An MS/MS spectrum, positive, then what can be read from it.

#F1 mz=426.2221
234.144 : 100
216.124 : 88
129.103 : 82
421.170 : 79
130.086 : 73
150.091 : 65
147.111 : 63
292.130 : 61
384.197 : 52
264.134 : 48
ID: No confident formula. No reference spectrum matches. tR 0.7 min.

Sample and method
Species: Mus musculus
MS platform: impact
Preparation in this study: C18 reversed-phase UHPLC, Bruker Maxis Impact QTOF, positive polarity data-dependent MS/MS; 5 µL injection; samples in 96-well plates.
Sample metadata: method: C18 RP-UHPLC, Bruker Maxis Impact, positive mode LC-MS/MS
